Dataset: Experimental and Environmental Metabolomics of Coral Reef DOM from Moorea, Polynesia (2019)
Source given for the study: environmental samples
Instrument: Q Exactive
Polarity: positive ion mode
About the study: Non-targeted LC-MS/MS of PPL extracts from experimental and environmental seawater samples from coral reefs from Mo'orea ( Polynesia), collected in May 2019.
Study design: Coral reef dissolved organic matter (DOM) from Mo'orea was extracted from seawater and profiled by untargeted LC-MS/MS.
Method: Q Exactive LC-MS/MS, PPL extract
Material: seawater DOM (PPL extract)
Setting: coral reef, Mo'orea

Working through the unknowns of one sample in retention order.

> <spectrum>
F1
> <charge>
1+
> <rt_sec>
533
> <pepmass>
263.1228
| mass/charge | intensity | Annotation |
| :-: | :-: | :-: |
| 77.0058 | 25.93 | C2H5OS+ |
| 79.0544 | 16.16 | C6H7+ |
| 81.0701 | 63.77 | C6H9+ |
| 93.0699 | 30.81 | C7H9+ |
| 95.0856 | 83.15 | C7H11+ |
| 103.0213 | 16.15 | C4H7OS+ |
| 107.0855 | 39.97 | C8H11+ |
| 109.1012 | 28.52 | C8H13+ |
| 117.0369 | 34.55 | C5H9OS+ |
| 121.1012 | 54.30 | C9H13+ |
| 123.1168 | 11.72 | C9H15+ |
| 135.1169 | 26.10 | C10H15+ |
| 137.1325 | 27.39 | C10H17+ |
| 143.0623 | 19.98 | C8H12Cl+ |
| 157.0781 | 13.33 | C9H14Cl+ |
| 177.1638 | 74.90 | C13H21+ (H3ClOS lost) |
| 227.1465 | 64.89 | C13H23OS+ (HCl lost) |
| 263.1228 | 100.00 | C13H24ClOS+ precursor |
Annotation: Ion formula probably C13H24ClOS+.

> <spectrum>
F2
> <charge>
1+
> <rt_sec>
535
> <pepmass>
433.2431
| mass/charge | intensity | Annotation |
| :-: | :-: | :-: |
| 83.0493 | 12.56 | C5H7O+ |
| 97.0649 | 6.75 | C6H9O+ |
| 101.0597 | 28.20 | C5H9O2+ |
| 111.0441 | 93.95 | C6H7O2+ |
| 115.0754 | 28.76 | C6H11O2+ |
| 129.0546 | 60.94 | C6H9O3+ |
| 143.0703 | 75.15 | C7H11O3+ |
| 147.0652 | 23.01 | C6H11O4+ |
| 161.0809 | 81.64 | C7H13O4+ |
| 183.1016 | 22.36 | C10H15O3+ |
| 201.1121 | 38.96 | C10H17O4+ |
| 215.1279 | 100.00 | C11H19O4+ |
Annotation: Likely formula C21H36O9 ([M+H]+, ion C21H37O9+).

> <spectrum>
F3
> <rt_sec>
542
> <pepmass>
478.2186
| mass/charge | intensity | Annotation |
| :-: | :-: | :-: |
| 81.0702 | 3.33 |  |
| 93.0699 | 3.32 |  |
| 95.0856 | 3.81 |  |
| 107.0857 | 4.17 | C8H11+ |
| 109.1015 | 3.01 |  |
| 111.0441 | 3.29 |  |
| 112.1122 | 100.00 | C7H14N+ |
| 119.0858 | 3.63 |  |
| 121.1014 | 3.42 |  |
| 133.1011 | 3.24 |  |
| 143.0702 | 3.57 |  |
| 145.1017 | 3.09 |  |
| 159.1170 | 2.98 |  |
| 161.0810 | 3.88 |  |
| 215.1269 | 6.00 | C11H19O4+ |
| 238.2171 | 3.55 |  |
| 350.3059 | 20.76 |  |
| 478.2153 | 17.53 | C26H33NNaO6+ precursor |
Annotation: Ion formula probably C26H33NNaO6+. This ion alone may not settle the call.

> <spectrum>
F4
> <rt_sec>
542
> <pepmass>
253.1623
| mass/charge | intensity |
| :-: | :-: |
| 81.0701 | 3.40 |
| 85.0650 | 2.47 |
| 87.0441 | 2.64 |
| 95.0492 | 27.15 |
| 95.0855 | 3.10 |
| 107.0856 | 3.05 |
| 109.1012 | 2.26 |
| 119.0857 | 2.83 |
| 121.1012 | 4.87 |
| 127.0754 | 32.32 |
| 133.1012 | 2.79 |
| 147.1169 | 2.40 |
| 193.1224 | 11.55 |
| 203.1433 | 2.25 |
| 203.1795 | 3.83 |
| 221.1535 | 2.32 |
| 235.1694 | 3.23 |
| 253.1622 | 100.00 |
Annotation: Fragments with one fitting formula: 147.1169 C11H15+, 133.1012 C10H13+, 121.1012 C9H13+, 119.0857 C9H11+, 109.1012 C8H13+, 107.0856 C8H11+, 95.0855 C7H11+, 95.0492 C6H7O+, 85.0650 C5H9O+, 81.0701 C6H9+.

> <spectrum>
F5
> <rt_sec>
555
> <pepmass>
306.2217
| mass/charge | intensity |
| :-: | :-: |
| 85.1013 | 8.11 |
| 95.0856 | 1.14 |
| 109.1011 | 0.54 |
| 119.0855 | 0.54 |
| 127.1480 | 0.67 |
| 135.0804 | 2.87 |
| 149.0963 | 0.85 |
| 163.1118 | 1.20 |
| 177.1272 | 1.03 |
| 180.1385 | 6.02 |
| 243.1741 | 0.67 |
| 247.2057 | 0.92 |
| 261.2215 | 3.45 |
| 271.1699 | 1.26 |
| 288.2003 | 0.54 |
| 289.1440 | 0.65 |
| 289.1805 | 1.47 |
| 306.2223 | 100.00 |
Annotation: Fragments with one fitting formula: 127.1480 C9H19+, 119.0855 C9H11+, 109.1011 C8H13+, 95.0856 C7H11+, 85.1013 C6H13+.

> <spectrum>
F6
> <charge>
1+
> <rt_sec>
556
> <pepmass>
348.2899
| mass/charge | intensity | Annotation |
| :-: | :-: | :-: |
| 85.0650 | 22.91 | C5H9O+ |
| 85.1014 | 18.36 | C6H13+ |
| 88.0758 | 8.09 | C4H10NO+ |
| 107.0855 | 8.52 | C8H11+ |
| 111.0442 | 8.17 | C6H7O2+ |
| 118.0863 | 13.38 | C5H12NO2+ |
| 171.1170 | 11.54 | C13H15+ |
| 221.1151 | 33.20 |  |
| 222.1490 | 11.90 | C13H20NO2+ |
| 229.1223 | 7.43 |  |
| 253.1590 | 7.63 |  |
| 267.1758 | 10.36 |  |
| 271.1695 | 19.10 |  |
| 285.1853 | 13.85 |  |
| 295.1684 | 12.13 |  |
| 313.1785 | 19.15 |  |
| 331.1902 | 23.94 |  |
| 348.2896 | 100.00 | C22H38NO2+ precursor |
Annotation: Composition C22H38NO2+; not identified further. Class: Benzene and substituted derivatives. This scan alone may not settle the call.

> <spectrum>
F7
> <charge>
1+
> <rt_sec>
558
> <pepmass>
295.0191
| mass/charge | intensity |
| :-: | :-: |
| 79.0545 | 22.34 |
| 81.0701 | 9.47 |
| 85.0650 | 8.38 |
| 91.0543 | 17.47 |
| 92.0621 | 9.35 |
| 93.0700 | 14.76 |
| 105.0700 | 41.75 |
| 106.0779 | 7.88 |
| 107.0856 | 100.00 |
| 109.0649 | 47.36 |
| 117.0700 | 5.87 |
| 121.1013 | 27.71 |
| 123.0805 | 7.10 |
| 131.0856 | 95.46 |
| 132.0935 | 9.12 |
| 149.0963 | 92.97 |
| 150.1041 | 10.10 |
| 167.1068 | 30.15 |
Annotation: Fragments with one fitting formula: 93.0700 C7H9+, 91.0543 C7H7+, 85.0650 C5H9O+, 81.0701 C6H9+, 79.0545 C6H7+. Often a marker: 91.0543 (benzyl or tropylium); isomers are possible.

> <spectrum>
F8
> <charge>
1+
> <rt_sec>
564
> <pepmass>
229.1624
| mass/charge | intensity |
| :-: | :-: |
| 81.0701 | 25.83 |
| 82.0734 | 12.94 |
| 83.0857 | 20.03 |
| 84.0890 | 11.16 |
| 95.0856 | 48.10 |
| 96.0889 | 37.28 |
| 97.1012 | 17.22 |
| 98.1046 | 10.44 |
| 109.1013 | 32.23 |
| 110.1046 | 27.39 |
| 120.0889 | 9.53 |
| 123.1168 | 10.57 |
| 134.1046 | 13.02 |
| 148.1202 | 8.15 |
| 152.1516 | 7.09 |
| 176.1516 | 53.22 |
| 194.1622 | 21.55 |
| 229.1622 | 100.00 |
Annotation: Ion formula probably C13H25OS+.

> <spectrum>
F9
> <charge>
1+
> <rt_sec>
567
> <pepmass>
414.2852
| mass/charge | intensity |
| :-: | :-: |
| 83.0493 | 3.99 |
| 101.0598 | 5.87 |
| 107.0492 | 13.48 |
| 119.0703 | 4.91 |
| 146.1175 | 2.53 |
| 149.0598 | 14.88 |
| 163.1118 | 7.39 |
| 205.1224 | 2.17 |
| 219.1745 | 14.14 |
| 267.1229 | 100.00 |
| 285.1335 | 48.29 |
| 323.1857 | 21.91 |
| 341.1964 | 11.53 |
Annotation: Composition C22H40NO6+; not identified further. Much of the strong signal is not assigned to this ion.

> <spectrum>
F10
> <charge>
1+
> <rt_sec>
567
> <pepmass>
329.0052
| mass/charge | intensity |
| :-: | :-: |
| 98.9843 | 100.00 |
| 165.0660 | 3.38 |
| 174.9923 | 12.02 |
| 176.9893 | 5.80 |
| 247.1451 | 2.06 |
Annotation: Ion formula probably C9H19Cl3O4P+. The selected precursor is its M+2 isotope peak.

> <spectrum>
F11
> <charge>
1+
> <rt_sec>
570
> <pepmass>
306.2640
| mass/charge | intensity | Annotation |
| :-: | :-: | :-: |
| 81.0701 | 12.41 | C6H9+ |
| 83.0856 | 4.34 | C6H11+ |
| 95.0855 | 15.27 | C7H11+ |
| 97.1013 | 5.44 | C7H13+ |
| 107.0856 | 3.94 |  |
| 109.1012 | 13.32 | C8H13+ |
| 115.0389 | 5.97 | C5H7O3+ |
| 119.0852 | 4.32 | C9H11+ |
| 123.1169 | 9.84 | C9H15+ |
| 125.0962 | 3.82 |  |
| 145.1223 | 100.00 | C8H17O2+ |
| 189.1273 | 6.16 |  |
| 243.1746 | 3.88 |  |
| 265.1621 | 8.74 |  |
| 271.1691 | 13.36 |  |
| 288.2016 | 5.06 |  |
| 289.1800 | 16.62 |  |
| 289.2361 | 5.90 |  |
Annotation: Ion formula probably C16H36NO4+.

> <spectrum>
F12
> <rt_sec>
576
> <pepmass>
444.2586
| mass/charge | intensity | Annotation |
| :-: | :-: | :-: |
| 83.0493 | 3.13 |  |
| 101.0598 | 14.23 | C5H9O2+ |
| 111.0441 | 33.06 | C6H7O2+ |
| 129.0547 | 43.90 | C6H9O3+ |
| 147.0652 | 25.83 | C6H11O4+ |
| 183.1017 | 20.91 | C10H15O3+ |
| 201.1122 | 100.00 | C10H17O4+ |
| 255.1591 | 6.30 | C14H23O4+ |
| 311.1491 | 3.91 |  |
| 329.1598 | 13.71 |  |
| 383.2053 | 2.08 |  |
| 401.2173 | 29.74 |  |
Annotation: Ion formula probably C20H39NNaO8+. This ion alone may not settle the call.

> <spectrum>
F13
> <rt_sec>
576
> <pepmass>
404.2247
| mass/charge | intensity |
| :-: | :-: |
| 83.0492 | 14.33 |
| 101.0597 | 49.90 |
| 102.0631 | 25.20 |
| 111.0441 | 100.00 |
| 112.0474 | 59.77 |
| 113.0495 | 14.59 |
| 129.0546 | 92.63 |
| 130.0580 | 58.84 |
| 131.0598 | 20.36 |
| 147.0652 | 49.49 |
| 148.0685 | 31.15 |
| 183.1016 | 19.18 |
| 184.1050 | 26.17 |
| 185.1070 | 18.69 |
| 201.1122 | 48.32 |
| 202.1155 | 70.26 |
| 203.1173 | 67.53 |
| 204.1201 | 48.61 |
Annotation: Fragments with one fitting formula: 147.0652 C6H11O4+, 129.0546 C6H9O3+, 111.0441 C6H7O2+, 101.0597 C5H9O2+, 83.0492 C5H7O+.

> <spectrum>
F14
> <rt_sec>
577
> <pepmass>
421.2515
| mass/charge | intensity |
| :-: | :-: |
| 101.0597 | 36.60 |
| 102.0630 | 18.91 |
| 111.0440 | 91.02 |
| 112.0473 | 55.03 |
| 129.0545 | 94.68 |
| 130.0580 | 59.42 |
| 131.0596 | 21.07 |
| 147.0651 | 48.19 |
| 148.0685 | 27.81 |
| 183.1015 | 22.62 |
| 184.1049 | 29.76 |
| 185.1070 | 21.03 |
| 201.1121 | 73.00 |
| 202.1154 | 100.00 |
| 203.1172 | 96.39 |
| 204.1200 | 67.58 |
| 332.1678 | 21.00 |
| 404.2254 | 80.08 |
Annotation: Probably not a sample metabolite as such: magnesium adduct ion, MgC18H39NO8+.

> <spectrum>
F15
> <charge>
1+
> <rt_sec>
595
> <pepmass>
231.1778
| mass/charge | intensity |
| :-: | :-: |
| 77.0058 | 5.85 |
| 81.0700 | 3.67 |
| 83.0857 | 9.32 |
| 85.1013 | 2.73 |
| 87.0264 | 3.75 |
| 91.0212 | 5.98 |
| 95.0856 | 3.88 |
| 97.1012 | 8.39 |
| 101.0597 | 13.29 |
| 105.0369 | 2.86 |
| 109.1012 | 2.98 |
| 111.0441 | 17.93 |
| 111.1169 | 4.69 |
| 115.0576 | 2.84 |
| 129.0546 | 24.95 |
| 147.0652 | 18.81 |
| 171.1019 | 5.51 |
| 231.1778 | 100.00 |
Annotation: Composition C13H27OS+; not identified further. This scan alone may not settle the call.

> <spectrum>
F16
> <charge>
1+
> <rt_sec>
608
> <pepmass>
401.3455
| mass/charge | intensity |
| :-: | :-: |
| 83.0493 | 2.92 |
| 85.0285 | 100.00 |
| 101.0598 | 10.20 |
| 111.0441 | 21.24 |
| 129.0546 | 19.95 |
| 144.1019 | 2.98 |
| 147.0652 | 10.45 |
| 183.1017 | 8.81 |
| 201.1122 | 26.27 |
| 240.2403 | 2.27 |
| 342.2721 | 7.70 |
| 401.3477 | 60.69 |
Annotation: Ion formula probably C23H46NO4+. Class: Fatty Acyls. The selected precursor is its M+1 isotope peak.

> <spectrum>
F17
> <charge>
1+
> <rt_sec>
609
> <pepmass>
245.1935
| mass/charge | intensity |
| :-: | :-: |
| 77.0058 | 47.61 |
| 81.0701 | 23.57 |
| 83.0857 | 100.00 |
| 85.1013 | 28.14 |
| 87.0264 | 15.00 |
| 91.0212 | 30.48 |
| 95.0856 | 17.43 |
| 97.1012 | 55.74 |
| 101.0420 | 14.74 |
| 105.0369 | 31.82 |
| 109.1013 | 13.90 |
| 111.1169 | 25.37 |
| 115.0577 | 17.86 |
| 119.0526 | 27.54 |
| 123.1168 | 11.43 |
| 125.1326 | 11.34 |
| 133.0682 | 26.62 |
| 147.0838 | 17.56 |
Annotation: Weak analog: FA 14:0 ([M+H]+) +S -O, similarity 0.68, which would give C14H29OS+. Ranked ion formulas (unconfirmed): C14H29OS+ (score 0.66, explains 100%). If right, neutral C14H28OS, [M+H]+. Under C14H29OS+: assigned ions: 147.0838 C7H15OS+, 133.0682 C6H13OS+, 125.1326 C9H17+, 123.1168 C9H15+, 119.0526 C5H11OS+, 115.0577 C6H11S+, 111.1169 C8H15+, 109.1013 C8H13+, 105.0369 C4H9OS+, 101.0420 C5H9S+, 97.1012 C7H13+, 95.0856 C7H11+, 91.0212 C3H7OS+, 87.0264 C4H7S+, 85.1013 C6H13+, 83.0857 C6H11+, 81.0701 C6H9+, 77.0058 C2H5OS+.

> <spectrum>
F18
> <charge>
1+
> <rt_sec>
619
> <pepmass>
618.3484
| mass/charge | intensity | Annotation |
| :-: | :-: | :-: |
| 83.0493 | 6.78 | C5H7O+ |
| 101.0598 | 21.61 | C5H9O2+ |
| 111.0441 | 61.52 | C6H7O2+ |
| 129.0546 | 58.50 | C6H9O3+ |
| 147.0653 | 21.52 | C6H11O4+ |
| 183.1017 | 36.33 | C10H15O3+ |
| 201.1122 | 100.00 | C10H17O4+ |
| 255.1593 | 12.43 | C14H23O4+ |
| 311.1497 | 3.82 |  |
| 329.1597 | 11.04 | C16H25O7+ |
| 383.2069 | 5.16 | C20H31O7+ |
| 401.2173 | 22.83 | C20H33O8+ |
| 529.2645 | 4.37 | C26H41O11+ (C4H11NO lost) |
| 601.3221 | 7.76 | C30H49O12+ (NH3 lost) |
Annotation: [M+NH4]+ of C30H48O12, probably (AA-BD)3 cyclic, O=C1CCCCC(=O)OCCCCOC(=O)CCCCC(=O)OCCCCOC(=O)CCCCC(=O)OCCCCO1. Class: Carboxylic acids and derivatives.
Possible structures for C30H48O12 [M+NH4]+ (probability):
  (AA-BD)3 cyclic, O=C1CCCCC(=O)OCCCCOC(=O)CCCCC(=O)OCCCCOC(=O)CCCCC(=O)OCCCCO1, p=0.82
  other, p=0.18

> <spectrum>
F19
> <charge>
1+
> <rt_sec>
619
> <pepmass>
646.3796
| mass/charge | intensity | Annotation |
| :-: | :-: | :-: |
| 95.0856 | 9.61 | C7H11+ |
| 101.0599 | 20.59 | C5H9O2+ |
| 105.0701 | 10.05 | C8H9+ |
| 107.0855 | 9.93 | C8H11+ |
| 109.0651 | 9.50 | C7H9O+ |
| 111.0444 | 40.94 | C6H7O2+ |
| 121.1015 | 10.30 | C9H13+ |
| 129.0547 | 47.24 | C6H9O3+ |
| 147.0652 | 24.41 | C6H11O4+ |
| 183.1014 | 35.28 | C10H15O3+ |
| 201.1124 | 100.00 | C10H17O4+ |
| 255.1590 | 11.74 | C14H23O4+ |
| 329.1600 | 14.78 | C16H25O7+ |
| 364.3947 | 9.89 | C25H50N+ |
| 376.3954 | 13.46 |  |
| 401.2171 | 33.67 | C20H33O8+ |
| 601.3207 | 16.75 | C30H49O12+ (C2H7N lost) |
| 646.3779 | 61.87 | C32H56NO12+ precursor |
Annotation: Likely formula C32H52O12 ([M+NH4]+, ion C32H56NO12+).

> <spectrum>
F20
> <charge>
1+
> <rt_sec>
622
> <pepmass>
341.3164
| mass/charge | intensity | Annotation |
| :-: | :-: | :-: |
| 81.0701 | 19.18 | C6H9+ |
| 83.0857 | 8.54 | C6H11+ |
| 93.0699 | 11.43 | C7H9+ |
| 95.0855 | 22.28 | C7H11+ |
| 107.0856 | 13.78 | C8H11+ |
| 109.1012 | 14.16 | C8H13+ |
| 121.1012 | 14.40 | C9H13+ |
| 123.1168 | 10.49 | C9H15+ |
| 135.1168 | 17.80 | C10H15+ |
| 149.1326 | 8.67 | C11H17+ |
| 153.1275 | 22.21 | C10H17O+ |
| 170.1179 | 7.29 | C9H16NO2+ |
| 233.2265 | 11.17 | C17H29+ |
| 243.2109 | 13.26 |  |
| 261.2215 | 22.87 |  |
| 279.2321 | 100.00 |  |
| 296.2135 | 11.67 |  |
| 296.2586 | 92.76 | C18H34NO2+ (C2H7N lost) |
Annotation: Ion formula probably C20H41N2O2+. This ion alone may not settle the call.

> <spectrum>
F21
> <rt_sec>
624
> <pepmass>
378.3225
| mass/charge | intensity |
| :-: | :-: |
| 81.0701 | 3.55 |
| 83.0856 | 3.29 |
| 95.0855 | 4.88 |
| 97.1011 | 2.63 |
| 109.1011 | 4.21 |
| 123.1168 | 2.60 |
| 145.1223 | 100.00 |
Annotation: Ranked ion formulas (unconfirmed): C20H44NO5+ (score 0.61, explains 100%). Under C20H44NO5+: peaks explained: 145.1223 C8H17O2+, 109.1011 C8H13+, 95.0855 C7H11+.

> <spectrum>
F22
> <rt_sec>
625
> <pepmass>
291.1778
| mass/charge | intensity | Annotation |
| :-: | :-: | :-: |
| 83.0857 | 3.08 | C6H11+ |
| 85.1013 | 2.17 | C6H13+ |
| 89.0598 | 10.15 |  |
| 97.1013 | 2.09 | C7H13+ |
| 149.0421 | 3.52 | C9H9S+ |
| 151.0965 | 5.11 |  |
| 161.0420 | 5.26 | C10H9S+ |
| 163.0577 | 3.71 | C10H11S+ |
| 175.0577 | 8.95 | C11H11S+ |
| 177.0733 | 3.41 | C11H13S+ |
| 189.0733 | 11.43 | C12H13S+ |
| 191.0889 | 3.58 | C12H15S+ |
| 203.0889 | 13.64 | C13H15S+ (C5H12O lost) |
| 205.1046 | 1.81 | C13H17S+ (C5H10O lost) |
| 217.1047 | 13.67 | C14H17S+ (C4H10O lost) |
| 231.1202 | 7.44 | C15H19S+ (C3H8O lost) |
| 274.1753 | 2.40 | C18H26S+• |
| 291.1775 | 100.00 | C18H27OS+ precursor |
Annotation: Ion formula probably C18H27OS+.

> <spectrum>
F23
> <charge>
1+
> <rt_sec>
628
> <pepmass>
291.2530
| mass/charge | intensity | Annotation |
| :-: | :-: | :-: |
| 83.0857 | 3.76 |  |
| 85.1013 | 24.41 | C6H13+ |
| 89.0598 | 100.00 |  |
| 97.1012 | 2.63 |  |
| 107.0704 | 4.25 | C4H11O3+ |
| 133.0860 | 21.51 |  |
| 149.0421 | 2.31 |  |
| 151.0966 | 29.76 | C6H15O4+ |
| 161.0421 | 4.21 |  |
| 163.0577 | 2.50 |  |
| 175.0578 | 7.57 |  |
| 177.0733 | 3.18 |  |
| 189.0733 | 9.17 |  |
| 191.0891 | 2.59 |  |
| 203.0890 | 9.80 |  |
| 217.1048 | 10.66 |  |
| 231.1203 | 6.29 |  |
| 274.1754 | 2.03 |  |
Annotation: [M+H]+ of C16H34O4; a weak lead is 2-[2-(2-decoxyethoxy)ethoxy]ethanol, CCCCCCCCCCOCCOCCOCCO or something close to it.
Possible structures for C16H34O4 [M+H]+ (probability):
  2-[2-(2-decoxyethoxy)ethoxy]ethanol, CCCCCCCCCCOCCOCCOCCO, p=0.55
  2-[2-[2-(8-methylnonoxy)ethoxy]ethoxy]ethanol, CC(C)CCCCCCCOCCOCCOCCO, p=0.07
  2-[2-[2-(3-methylnonoxy)ethoxy]ethoxy]ethanol, CCCCCCC(C)CCOCCOCCOCCO, p=0.03
  2-[2-[2-(7-methylnonoxy)ethoxy]ethoxy]ethanol, CCC(C)CCCCCCOCCOCCOCCO, p=0.03
  other, p=0.32

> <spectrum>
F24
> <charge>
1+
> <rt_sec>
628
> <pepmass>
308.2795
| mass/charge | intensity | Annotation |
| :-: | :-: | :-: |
| 83.0857 | 2.13 |  |
| 85.1013 | 24.15 | C6H13+ |
| 89.0598 | 100.00 |  |
| 107.0703 | 5.10 | C4H11O3+ |
| 133.0859 | 33.35 |  |
| 151.0966 | 71.14 | C6H15O4+ |
| 229.2162 | 3.26 |  |
| 291.2531 | 27.54 | C16H35O4+ (NH3 lost) |
Annotation: [M+NH4]+ of C16H34O4; a weak lead is 2-[2-(2-decoxyethoxy)ethoxy]ethanol, CCCCCCCCCCOCCOCCOCCO or something close to it. Class: Organooxygen compounds.
Possible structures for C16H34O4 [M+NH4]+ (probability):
  2-[2-(2-decoxyethoxy)ethoxy]ethanol, CCCCCCCCCCOCCOCCOCCO, p=0.56
  2-[2-[2-(8-methylnonoxy)ethoxy]ethoxy]ethanol, CC(C)CCCCCCCOCCOCCOCCO, p=0.11
  other, p=0.33

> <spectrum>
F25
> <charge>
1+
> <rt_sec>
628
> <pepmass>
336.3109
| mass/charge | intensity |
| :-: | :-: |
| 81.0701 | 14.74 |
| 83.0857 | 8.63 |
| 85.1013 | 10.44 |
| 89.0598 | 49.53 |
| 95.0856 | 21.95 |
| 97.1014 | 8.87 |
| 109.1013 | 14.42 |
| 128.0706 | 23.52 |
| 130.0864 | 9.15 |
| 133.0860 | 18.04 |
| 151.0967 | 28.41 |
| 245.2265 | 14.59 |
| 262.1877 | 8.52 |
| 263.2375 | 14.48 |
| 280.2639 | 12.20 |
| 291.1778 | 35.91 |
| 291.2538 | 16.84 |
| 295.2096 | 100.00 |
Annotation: Composition C18H42NO4+; not identified further.
